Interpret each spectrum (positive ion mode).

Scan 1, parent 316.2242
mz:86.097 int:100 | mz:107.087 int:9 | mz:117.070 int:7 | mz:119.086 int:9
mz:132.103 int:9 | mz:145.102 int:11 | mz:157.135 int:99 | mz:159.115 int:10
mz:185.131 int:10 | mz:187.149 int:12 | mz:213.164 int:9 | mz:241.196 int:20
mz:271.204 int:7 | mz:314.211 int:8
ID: Fragment formulas: 187.149 C14H19+, 157.135 C8H17N2O+, 145.102 C11H13+, 86.097 C5H12N+. Ion formula probably C15H30N3O4+. Estimated probability 0.52. Eluted at 198 s.
Candidates for C15H29N3O4 [M+H]+, with the chance of each: Ile-Ala-Ile, CCC(C)C(N)C(=O)NC(C)C(=O)NC(C(=O)O)C(C)CC, p=8%; Ala-Leu-Leu, CC(C)CC(NC(=O)C(CC(C)C)NC(=O)C(C)N)C(=O)O, p=7%; Ala-Leu-Ile, CCC(C)C(NC(=O)C(CC(C)C)NC(=O)C(C)N)C(=O)O, p=6%; Ala-Ile-Ile, CCC(C)C(NC(=O)C(NC(=O)C(C)N)C(C)CC)C(=O)O, p=6%; Ala-Ile-Leu, CCC(C)C(NC(=O)C(C)N)C(=O)NC(CC(C)C)C(=O)O, p=6%; something else, p=67%

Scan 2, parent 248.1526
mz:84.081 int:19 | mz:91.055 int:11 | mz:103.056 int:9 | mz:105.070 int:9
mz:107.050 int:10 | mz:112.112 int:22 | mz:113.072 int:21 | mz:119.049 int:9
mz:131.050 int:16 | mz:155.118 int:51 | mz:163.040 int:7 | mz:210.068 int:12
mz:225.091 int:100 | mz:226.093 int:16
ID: Low-mass fragments fit 112.112 C7H14N+, 84.081 C5H10N+. Often a marker: 84.081 (lysine or pipecolate immonium); isomers are possible. Eluted at 185 s.

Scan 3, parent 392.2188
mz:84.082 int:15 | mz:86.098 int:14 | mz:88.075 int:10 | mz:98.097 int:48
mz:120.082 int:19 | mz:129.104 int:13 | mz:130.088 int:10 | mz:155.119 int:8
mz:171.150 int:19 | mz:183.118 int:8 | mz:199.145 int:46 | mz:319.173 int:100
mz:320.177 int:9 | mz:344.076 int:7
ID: Low-mass fragments fit 98.097 C6H12N+, 88.075 C4H10NO+, 86.098 C5H12N+, 84.082 C5H10N+. Often a marker: 84.082 (lysine or pipecolate immonium); isomers are possible. Candidate ion formulas, none certain: C20H30N3O5+, score 0.13. Eluted at 203 s.

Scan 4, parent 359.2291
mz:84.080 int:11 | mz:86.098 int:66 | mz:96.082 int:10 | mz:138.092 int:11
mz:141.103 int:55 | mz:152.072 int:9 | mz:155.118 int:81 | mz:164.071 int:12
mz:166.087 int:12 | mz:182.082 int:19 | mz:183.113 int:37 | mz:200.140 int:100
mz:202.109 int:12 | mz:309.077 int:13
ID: Main product ions: 200.140 C9H18N3O2+, 155.118 C8H15N2O+. C16H31N4O5+; most likely C16H30N4O5 as [M+H]+. No structure assigned. Estimated probability 0.94. Eluted at 190 s.
Candidates for C16H30N4O5 [M+H]+, with the chance of each: Asn-Leu-Leu, CC(C)CC(NC(=O)C(CC(C)C)NC(=O)C(N)CC(N)=O)C(=O)O, p=30%; something else, p=70%

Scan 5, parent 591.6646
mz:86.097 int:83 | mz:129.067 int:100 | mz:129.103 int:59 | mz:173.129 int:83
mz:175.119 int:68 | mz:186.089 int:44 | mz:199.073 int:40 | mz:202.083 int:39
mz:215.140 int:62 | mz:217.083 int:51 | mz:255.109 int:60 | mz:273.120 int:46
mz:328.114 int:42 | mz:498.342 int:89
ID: Low-mass fragments fit 86.097 C5H12N+. Eluted at 216 s.

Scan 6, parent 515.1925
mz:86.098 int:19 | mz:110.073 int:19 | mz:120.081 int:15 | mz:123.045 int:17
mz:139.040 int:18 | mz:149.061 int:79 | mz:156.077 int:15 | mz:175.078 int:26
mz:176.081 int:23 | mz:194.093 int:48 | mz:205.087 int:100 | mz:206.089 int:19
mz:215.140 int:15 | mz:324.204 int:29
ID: Low-mass fragments fit 86.098 C5H12N+. Often a marker: 86.098 (leucine or isoleucine immonium); isomers are possible. Eluted at 207 s.

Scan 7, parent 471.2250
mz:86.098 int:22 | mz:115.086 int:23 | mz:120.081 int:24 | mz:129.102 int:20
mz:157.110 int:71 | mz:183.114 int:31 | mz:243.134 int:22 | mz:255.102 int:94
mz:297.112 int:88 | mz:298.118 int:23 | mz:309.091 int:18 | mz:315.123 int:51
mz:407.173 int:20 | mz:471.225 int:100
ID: Low-mass fragments fit 115.086 C5H11N2O+, 86.098 C5H12N+. Often a marker: 86.098 (leucine or isoleucine immonium); isomers are possible. Eluted at 211 s.

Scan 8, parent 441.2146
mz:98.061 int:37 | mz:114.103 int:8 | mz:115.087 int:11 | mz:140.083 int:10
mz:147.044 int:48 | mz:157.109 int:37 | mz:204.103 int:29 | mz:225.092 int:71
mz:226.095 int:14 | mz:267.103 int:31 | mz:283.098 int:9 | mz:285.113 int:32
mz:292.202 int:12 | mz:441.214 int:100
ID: Candidate ion formulas, none certain: C23H29N4O5+, score 0.54. The first would be C23H28N4O5 as [M+H]+. If C23H29N4O5+: fragments: 225.092 C15H13O2+, 157.109 C6H13N4O+, 147.044 C9H7O2+, 98.061 C5H8NO+. Eluted at 212 s.

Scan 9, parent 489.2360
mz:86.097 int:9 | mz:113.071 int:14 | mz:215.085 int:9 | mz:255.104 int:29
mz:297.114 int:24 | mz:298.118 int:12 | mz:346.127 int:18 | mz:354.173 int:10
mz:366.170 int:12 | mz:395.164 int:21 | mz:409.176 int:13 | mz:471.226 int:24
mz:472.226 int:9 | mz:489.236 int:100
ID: Neutral losses: H2O to 471.226. Low-mass fragments fit 86.097 C5H12N+. Often a marker: 86.097 (leucine or isoleucine immonium); isomers are possible. Candidate ion formulas, none certain: C24H33N4O7+, score 0.23. Eluted at 199 s.

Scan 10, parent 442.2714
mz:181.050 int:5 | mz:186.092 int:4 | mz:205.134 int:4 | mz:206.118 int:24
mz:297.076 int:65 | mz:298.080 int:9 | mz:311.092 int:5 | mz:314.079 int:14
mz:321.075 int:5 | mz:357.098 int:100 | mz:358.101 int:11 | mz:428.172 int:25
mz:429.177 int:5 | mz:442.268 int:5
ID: The ion is C25H36N3O4+. This scan alone may not settle the call. Some main peaks are unassigned, so the spectrum may be mixed. Eluted at 200 s.

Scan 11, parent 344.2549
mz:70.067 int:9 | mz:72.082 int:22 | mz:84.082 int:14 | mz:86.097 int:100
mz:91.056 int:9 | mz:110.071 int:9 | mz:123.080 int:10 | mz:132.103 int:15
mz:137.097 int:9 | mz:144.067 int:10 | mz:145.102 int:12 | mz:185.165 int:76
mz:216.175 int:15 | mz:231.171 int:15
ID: C17H34N3O4+; most likely C17H33N3O4 as [M+H]+. No structure assigned. This scan alone may not settle the call. Estimated probability 0.92. Eluted at 204 s.

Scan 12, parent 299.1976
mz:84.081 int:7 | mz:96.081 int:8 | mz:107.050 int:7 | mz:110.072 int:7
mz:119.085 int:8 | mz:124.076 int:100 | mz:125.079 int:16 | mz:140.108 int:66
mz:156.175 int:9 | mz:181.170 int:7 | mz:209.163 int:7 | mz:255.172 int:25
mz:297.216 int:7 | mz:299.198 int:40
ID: Ion formula probably C18H28NaO2+. Another ion of the same compound would help confirm this. Some main peaks are unassigned, so the spectrum may be mixed. Eluted at 208 s.

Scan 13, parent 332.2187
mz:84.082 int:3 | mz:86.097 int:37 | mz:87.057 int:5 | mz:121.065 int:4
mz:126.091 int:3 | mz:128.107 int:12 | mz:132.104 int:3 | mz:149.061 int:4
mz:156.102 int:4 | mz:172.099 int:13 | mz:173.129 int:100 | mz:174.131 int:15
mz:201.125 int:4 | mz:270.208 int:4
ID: Assigned ions: 173.129 C8H17N2O2+, 172.099 C8H14NO3+, 86.097 C5H12N+. [M+H]+ of C15H29N3O5; a weak lead is Ser-Ile-Leu, CCC(C)C(NC(=O)C(N)CO)C(=O)NC(CC(C)C)C(=O)O or something close to it. Estimated probability 0.51. Eluted at 197 s.

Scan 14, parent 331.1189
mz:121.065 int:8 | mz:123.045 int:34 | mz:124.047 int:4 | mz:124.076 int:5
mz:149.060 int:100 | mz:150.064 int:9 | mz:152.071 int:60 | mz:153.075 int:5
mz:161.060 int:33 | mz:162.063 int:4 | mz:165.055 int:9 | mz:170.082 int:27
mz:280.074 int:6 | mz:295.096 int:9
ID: Ion formula probably C18H19O6+. This scan alone may not settle the call. Estimated probability 0.77. Eluted at 206 s.

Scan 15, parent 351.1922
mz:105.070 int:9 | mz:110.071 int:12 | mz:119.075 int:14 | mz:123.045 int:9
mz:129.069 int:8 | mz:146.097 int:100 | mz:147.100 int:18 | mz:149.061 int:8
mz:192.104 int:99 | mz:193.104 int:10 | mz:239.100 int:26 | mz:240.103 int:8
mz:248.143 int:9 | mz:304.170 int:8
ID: Ion formula probably C16H28N2NaO5+. Another ion of the same compound would help confirm this. Estimated probability 0.67. Eluted at 198 s.

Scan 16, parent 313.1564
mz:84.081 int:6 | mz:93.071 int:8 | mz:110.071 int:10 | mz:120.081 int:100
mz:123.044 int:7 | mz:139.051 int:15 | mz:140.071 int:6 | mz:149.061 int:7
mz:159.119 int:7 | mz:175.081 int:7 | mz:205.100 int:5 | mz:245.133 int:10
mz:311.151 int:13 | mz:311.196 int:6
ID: Peaks explained: 159.119 C12H15+, 139.051 C6H7N2O2+, 120.081 C8H10N+, 93.071 C7H9+. C18H21N2O3+; most likely C18H20N2O3 as [M+H]+. No structure assigned. Estimated probability 0.84. Eluted at 204 s.
Candidates for C18H20N2O3 [M+H]+, with the chance of each: Phe-Phe, NC(Cc1ccccc1)C(=O)NC(Cc1ccccc1)C(=O)O, p=38%; something else, p=62%

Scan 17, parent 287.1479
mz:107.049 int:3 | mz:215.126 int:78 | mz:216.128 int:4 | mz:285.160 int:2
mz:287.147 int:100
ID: Ion formula probably C12H24NaO6+. This scan alone may not settle the call. Estimated probability 0.87. Eluted at 209 s.

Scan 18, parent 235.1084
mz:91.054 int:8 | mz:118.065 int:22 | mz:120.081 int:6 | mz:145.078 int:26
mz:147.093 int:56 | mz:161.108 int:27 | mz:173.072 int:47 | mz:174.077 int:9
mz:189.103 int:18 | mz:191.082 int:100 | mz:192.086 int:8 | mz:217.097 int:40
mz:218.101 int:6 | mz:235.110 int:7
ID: Neutral losses: H2O to 217.097, CH2O2 to 189.103, C2H2O3 to 161.108. [M+H]+ of C12H14N2O3; best candidate, uncertain: 4-(2-hydroxyethyl)-6,7-dimethyl-1H-quinoxaline-2,3-dione, Cc1cc2[nH]c(=O)c(=O)n(CCO)c2cc1C. Estimated probability 0.57. Eluted at 204 s.
Candidates for C12H14N2O3 [M+H]+, with the chance of each: 4-(2-hydroxyethyl)-6,7-dimethyl-1H-quinoxaline-2,3-dione, Cc1cc2[nH]c(=O)c(=O)n(CCO)c2cc1C, p=57%; something else, p=43%

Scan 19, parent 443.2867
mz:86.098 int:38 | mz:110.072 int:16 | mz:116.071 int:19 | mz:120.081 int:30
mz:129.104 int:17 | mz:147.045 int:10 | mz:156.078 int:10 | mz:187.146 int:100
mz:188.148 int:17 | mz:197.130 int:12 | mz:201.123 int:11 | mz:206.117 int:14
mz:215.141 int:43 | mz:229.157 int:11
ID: Fragments: 215.141 C10H19N2O3+, 187.146 C9H19N2O2+, 129.104 C6H13N2O+, 120.081 C8H10N+, 116.071 C5H10NO2+, 86.098 C5H12N+. Ion formula probably C21H39N4O6+. Estimated probability 0.69. Eluted at 205 s.

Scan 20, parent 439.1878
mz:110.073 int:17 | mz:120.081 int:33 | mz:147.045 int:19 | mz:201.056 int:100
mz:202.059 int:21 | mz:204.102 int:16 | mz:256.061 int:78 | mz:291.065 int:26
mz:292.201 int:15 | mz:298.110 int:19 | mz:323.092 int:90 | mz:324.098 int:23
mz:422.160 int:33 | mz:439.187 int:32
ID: Neutral losses: NH3 to 422.160. C24H27N2O6+; most likely C24H26N2O6 as [M+H]+. No structure assigned. This scan alone may not settle the call. Estimated probability 0.70. Eluted at 209 s.

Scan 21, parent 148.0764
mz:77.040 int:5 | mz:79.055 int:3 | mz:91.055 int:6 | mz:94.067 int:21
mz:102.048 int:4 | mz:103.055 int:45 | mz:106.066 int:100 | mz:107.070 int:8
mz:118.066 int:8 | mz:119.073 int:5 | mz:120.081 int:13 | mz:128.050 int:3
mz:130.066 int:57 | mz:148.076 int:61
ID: Neutral losses: H2O to 130.066, CO to 120.081, C2H2O to 106.066, CH3NO to 103.055. Fragment formulas: 130.066 C9H8N+, 120.081 C8H10N+, 118.066 C8H8N+, 106.066 C7H8N+, 103.055 C8H7+, 94.067 C6H8N+. Likely O=C1CCc2ccccc2N1 (C9H9NO, [M+H]+). Estimated probability 0.82. Eluted at 208 s.
Candidates for C9H9NO [M+H]+, with the chance of each: O=C1CCc2ccccc2N1, p=82%; something else, p=18%

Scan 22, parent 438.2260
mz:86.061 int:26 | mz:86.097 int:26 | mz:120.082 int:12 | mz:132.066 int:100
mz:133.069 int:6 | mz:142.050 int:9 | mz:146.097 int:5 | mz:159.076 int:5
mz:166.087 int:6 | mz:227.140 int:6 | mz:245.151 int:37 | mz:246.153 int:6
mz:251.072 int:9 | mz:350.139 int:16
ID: Low-mass fragments fit 132.066 C5H10NO3+, 86.097 C5H12N+, 86.061 C4H8NO+. Often a marker: 86.097 (leucine or isoleucine immonium); isomers are possible. Candidate ion formulas, none certain: C21H32N3O7+, score 0.18. Eluted at 206 s.

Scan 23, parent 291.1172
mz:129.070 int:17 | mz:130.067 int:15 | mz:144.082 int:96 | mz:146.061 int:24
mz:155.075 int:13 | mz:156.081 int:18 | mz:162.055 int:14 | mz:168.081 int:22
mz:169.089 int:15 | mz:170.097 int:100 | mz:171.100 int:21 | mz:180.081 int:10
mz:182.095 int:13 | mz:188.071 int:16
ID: Fragment formulas: 170.097 C12H12N+, 146.061 C9H8NO+, 144.082 C10H10N+. C15H19N2O2S+; most likely C15H18N2O2S as [M+H]+. No structure assigned. Estimated probability 0.84. Eluted at 206 s.
Candidates for C15H18N2O2S [M+H]+, with the chance of each: CSCCC1NC(C(=O)O)Cc2c1[nH]c1ccccc21 (in silico), p=18%; something else, p=82%

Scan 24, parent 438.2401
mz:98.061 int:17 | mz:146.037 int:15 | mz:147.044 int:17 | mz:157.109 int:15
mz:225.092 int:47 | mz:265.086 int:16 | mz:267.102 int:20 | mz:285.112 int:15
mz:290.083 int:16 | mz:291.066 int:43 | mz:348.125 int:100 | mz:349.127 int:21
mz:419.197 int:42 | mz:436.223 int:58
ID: The ion is C25H32N3O4+. This scan alone may not settle the call. Eluted at 213 s.

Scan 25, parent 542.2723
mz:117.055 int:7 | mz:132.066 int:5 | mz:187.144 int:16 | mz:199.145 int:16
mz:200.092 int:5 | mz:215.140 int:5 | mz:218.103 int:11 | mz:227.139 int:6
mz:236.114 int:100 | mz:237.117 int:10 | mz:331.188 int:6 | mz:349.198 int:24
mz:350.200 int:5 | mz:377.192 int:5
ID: Main product ions: 349.198 C15H29N2O7+, 236.114 C9H18NO6+, 199.145 C10H19N2O2+. C25H40N3O10+; most likely C25H39N3O10 as [M+H]+. No structure assigned. Estimated probability 0.87. Eluted at 199 s.
Candidates for C25H39N3O10 [M+H]+, with the chance of each: CC(C)CC(NC(=O)C(NCC(=O)C(O)C(O)C(O)CO)C(C)O)C(=O)NC(Cc1ccccc1)C(=O)O (in silico), p=15%; CCC(C)C(NC(=O)C(NCC(=O)C(O)C(O)C(O)CO)C(C)O)C(=O)NC(Cc1ccccc1)C(=O)O (in silico), p=3%; something else, p=82%

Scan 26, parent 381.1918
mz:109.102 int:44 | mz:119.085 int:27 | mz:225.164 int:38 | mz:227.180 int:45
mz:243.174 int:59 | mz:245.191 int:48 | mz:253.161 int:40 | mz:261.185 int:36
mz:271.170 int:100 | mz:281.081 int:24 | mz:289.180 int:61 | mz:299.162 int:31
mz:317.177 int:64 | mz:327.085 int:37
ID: Neutral losses: CH2O2 + H2O to 317.177. Eluted at 190 s.

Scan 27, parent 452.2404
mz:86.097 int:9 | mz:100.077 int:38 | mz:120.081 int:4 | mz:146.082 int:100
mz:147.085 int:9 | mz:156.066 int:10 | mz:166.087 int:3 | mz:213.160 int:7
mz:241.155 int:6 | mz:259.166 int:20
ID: Fragments: 259.166 C12H23N2O4+, 146.082 C6H12NO3+, 100.077 C5H10NO+. C22H34N3O7+; most likely C22H33N3O7 as [M+H]+. No structure assigned. Estimated probability 0.89. Eluted at 209 s.

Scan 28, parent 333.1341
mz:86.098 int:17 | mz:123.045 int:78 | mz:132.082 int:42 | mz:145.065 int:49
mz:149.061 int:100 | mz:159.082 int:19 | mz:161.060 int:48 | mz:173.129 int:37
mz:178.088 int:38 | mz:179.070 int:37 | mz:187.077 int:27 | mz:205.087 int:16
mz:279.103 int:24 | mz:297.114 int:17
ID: Neutral losses: 2 H2O to 297.114, 3 H2O to 279.103, C6H10O4 to 187.077. Low-mass fragments fit 86.098 C5H12N+. Often a marker: 86.098 (leucine or isoleucine immonium); isomers are possible. Eluted at 191 s.

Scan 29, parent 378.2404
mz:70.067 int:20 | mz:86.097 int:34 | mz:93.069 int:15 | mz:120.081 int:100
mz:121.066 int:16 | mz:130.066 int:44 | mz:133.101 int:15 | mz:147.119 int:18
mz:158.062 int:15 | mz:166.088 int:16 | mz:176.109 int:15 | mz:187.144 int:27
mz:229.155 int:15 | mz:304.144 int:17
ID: [M+H]+ of C20H31N3O4; a weak lead is Leu-Val-Phe, CC(C)CC(N)C(=O)NC(C(=O)NC(Cc1ccccc1)C(=O)O)C(C)C or something close to it. This scan alone may not settle the call. Estimated probability 0.51. Eluted at 215 s.
Candidates for C20H31N3O4 [M+H]+, with the chance of each: Leu-Val-Phe, CC(C)CC(N)C(=O)NC(C(=O)NC(Cc1ccccc1)C(=O)O)C(C)C, p=18%; Val-Leu-Phe, CC(C)CC(NC(=O)C(N)C(C)C)C(=O)NC(Cc1ccccc1)C(=O)O, p=4%; Ile-Val-Phe, CCC(C)C(N)C(=O)NC(C(=O)NC(Cc1ccccc1)C(=O)O)C(C)C, p=3%; something else, p=75%

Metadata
Organism or sample type: Mus musculus
MS platform: maXis
Study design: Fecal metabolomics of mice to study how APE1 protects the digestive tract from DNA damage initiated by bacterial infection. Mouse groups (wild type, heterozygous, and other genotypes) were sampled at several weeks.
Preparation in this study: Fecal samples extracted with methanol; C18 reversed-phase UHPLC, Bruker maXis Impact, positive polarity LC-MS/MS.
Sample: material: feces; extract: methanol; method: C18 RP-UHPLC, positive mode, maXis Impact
Data set: SEED Mouse Fecal
